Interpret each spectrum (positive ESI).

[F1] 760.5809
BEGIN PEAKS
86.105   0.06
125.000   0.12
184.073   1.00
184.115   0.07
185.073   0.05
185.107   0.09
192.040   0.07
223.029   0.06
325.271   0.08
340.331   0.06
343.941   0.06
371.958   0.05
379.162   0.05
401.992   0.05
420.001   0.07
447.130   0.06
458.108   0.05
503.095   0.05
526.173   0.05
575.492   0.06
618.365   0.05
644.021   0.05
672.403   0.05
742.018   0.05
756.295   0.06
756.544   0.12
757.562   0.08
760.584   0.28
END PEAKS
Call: Likely the lipid PC 34:1 (C42H82NO8P, [M+H]+). Elutes at 10.9 min.
Assigned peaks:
  m/z 125.000 C2H6O4P+
  m/z 192.040 C6H11NO4P+
  m/z 325.271 C20H37O3+
  m/z 760.584 precursor

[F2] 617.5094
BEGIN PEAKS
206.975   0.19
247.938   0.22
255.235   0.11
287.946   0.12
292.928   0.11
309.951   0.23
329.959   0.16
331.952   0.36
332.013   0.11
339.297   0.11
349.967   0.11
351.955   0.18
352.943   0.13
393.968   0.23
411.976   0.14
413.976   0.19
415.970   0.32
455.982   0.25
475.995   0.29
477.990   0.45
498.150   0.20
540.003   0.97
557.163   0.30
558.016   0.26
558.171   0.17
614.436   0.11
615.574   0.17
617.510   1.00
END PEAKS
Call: Ion formula probably C37H70NaO5+. Another ion of the same compound would help confirm this. Much of the strong signal is not assigned to this ion. Elutes at 12.5 min.

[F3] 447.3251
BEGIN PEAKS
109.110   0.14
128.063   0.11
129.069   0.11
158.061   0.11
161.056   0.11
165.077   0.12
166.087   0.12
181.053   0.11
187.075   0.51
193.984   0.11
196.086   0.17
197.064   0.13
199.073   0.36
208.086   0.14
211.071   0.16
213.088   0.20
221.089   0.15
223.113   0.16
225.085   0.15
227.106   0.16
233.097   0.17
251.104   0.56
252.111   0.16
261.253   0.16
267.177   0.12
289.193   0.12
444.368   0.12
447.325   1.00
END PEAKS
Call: Candidate ion formulas, none certain: C26H43N2O4+ (79% of fragment height). Elutes at 12.5 min.

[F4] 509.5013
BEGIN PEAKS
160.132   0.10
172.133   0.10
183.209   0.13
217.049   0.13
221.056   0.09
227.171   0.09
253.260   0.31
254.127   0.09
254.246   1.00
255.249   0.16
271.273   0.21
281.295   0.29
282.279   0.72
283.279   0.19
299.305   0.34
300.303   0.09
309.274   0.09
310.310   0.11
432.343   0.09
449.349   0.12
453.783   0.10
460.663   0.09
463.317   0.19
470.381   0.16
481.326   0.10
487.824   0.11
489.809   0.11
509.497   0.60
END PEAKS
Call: Candidate ion formulas, none certain: C32H65N2O2+ (63% of fragment height). Elutes at 13.4 min.

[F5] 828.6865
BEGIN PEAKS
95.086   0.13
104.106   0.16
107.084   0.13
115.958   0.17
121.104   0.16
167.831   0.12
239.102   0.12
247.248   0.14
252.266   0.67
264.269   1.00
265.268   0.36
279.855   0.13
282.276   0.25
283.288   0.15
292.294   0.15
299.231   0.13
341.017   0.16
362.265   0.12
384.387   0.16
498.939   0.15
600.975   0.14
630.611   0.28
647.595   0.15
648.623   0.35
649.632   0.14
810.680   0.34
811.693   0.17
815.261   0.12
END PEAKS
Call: Precursor loses C6H12O6 to 648.623. Low-mass fragments fit 104.106 C5H14NO+. Commonly read as 104.106 (choline), though other structures fit. Elutes at 10.4 min.

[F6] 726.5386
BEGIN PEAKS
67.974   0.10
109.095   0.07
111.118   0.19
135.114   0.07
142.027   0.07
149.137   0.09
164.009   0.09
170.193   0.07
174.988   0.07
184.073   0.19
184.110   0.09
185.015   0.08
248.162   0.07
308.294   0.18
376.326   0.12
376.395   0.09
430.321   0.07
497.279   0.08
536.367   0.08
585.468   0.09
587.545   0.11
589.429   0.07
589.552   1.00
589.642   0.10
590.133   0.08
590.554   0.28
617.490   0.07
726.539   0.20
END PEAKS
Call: Tentatively the lipid PE O-34:1 (C39H78NO7P, [M+Na]+). Another ion of the same compound would help confirm this. Elutes at 12.0 min.
Assigned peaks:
  m/z 111.118 C8H15+
  m/z 376.395 C26H50N+
  m/z 589.552 C37H74NaO3+
  m/z 726.539 precursor

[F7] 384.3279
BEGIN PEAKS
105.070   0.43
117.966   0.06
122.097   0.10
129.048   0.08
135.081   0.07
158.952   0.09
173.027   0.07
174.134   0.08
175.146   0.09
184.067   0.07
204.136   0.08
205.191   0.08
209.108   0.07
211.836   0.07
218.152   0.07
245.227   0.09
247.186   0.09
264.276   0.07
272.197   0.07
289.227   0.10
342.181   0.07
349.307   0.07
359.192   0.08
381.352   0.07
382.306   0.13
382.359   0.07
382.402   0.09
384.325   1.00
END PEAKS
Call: Tentatively the lipid FA 18:2 amide of phenylethylamine (C26H41NO, [M+H]+). Elutes at 12.7 min.

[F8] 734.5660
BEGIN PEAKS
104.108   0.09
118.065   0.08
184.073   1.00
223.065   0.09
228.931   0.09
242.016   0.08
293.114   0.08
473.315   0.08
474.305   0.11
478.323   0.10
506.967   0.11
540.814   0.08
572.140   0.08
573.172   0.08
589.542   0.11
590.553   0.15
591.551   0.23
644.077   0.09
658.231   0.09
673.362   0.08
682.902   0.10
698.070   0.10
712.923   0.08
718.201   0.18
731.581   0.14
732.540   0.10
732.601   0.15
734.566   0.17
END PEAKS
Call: Candidate ion formulas, none certain: C40H82NO6P2+ (55% of fragment height). Low-mass fragments fit 104.108 C5H14NO+. Elutes at 9.2 min.

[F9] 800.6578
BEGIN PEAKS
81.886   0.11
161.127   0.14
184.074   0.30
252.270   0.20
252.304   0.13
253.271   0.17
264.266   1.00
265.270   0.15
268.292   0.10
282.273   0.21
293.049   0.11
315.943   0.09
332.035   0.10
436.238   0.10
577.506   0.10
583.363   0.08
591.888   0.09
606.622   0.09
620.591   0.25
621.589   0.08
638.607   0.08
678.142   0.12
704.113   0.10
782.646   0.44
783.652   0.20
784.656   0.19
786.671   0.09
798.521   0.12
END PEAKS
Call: Precursor loses H2O to 782.646, C6H12O6 to 620.591. Elutes at 11.6 min.

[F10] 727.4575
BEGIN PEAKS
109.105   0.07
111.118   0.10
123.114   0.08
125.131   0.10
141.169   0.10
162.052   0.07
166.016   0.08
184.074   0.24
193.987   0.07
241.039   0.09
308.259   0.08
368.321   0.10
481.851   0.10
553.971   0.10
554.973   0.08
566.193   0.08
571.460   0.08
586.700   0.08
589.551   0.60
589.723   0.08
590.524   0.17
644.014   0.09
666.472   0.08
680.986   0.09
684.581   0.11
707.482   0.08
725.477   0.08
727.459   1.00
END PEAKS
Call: Low-mass fragments fit 125.131 C9H17+, 111.118 C8H15+. Elutes at 10.1 min.

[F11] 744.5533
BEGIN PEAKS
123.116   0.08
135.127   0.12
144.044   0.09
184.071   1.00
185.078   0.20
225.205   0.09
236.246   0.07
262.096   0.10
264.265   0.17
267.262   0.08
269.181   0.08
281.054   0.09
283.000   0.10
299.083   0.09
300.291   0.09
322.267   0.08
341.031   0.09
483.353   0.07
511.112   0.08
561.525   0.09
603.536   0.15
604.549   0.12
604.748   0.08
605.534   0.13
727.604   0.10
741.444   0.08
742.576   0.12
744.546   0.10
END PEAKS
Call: Ion formula probably C41H79NO8P+. Elutes at 12.2 min.
Assigned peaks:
  m/z 123.116 C9H15+
  m/z 184.071 C5H15NO4P+
  m/z 264.265 C18H34N+
  m/z 300.291 C18H38NO2+
  m/z 561.525 C37H69O3+
  m/z 603.536 C39H71O4+
  m/z 744.546 precursor

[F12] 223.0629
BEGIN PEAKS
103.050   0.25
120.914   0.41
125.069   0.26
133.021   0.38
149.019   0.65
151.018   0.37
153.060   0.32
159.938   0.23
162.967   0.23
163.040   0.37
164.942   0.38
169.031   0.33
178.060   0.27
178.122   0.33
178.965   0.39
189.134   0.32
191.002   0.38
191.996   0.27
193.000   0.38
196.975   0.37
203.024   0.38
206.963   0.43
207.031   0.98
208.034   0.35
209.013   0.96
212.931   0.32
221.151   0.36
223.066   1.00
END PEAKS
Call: Precursor loses 3 H2O to 169.031, C2H4O2 to 163.040. Elutes at 8.6 min.

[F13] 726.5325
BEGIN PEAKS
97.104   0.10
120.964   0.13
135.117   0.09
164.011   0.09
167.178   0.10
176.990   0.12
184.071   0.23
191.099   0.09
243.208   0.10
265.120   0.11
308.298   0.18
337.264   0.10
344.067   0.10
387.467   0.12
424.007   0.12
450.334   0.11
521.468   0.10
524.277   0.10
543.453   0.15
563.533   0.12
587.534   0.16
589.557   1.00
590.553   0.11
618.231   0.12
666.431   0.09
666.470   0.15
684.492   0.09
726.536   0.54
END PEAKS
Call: Ion formula probably C42H73NNaO7+. Another ion of the same compound would help confirm this. Elutes at 11.4 min.
Assigned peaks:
  m/z 135.117 C10H15+
  m/z 167.178 C12H23+
  m/z 184.071 C10H11NNaO+
  m/z 308.298 C20H38NO+
  m/z 450.334 C28H45NNaO2+
  m/z 563.533 C37H71O3+
  m/z 589.557 C39H73O3+
  m/z 666.470 C39H65NNaO6+ (loss of C3H8O)

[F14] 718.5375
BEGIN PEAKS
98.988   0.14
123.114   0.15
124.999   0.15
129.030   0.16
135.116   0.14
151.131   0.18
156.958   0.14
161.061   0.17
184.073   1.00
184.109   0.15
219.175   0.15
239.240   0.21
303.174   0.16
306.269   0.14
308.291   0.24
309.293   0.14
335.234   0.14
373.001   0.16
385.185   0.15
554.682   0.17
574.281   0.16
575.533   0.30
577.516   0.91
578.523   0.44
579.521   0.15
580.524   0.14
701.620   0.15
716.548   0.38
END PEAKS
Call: Ion formula probably C39H77NO8P+. Class: Glycerophospholipids. Elutes at 12.6 min.
Assigned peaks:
  m/z 124.999 C2H6O4P+
  m/z 129.030 C2H10O4P+
  m/z 135.116 C10H15+
  m/z 161.061 C10H9O2+
  m/z 184.073 C5H15NO4P+
  m/z 184.109 C6H19NO3P+
  m/z 219.175 C15H23O+
  m/z 308.291 C20H38NO+
  m/z 577.516 C37H69O4+
  m/z 578.523 C33H73NO4P+

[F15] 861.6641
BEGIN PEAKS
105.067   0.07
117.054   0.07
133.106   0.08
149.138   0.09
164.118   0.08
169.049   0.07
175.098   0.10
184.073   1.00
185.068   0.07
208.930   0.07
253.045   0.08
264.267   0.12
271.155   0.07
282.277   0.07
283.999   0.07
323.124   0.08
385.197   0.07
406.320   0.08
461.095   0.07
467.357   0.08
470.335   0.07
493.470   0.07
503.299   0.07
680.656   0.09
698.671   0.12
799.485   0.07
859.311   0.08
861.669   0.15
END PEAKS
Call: Low-mass fragments fit 149.138 C5H17N4O+, 117.054 C5H9O3+. Elutes at 12.9 min.

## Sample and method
Source given for the study: mixed oral bacterial isolates
Acquired on: maXis
Sample: medium: SHI medium with sucrose; material: biofilm extract
Dataset: LCMS data from oral isolates during in vitro metabolism of sugar and lactate
Keywords: oral bacteria
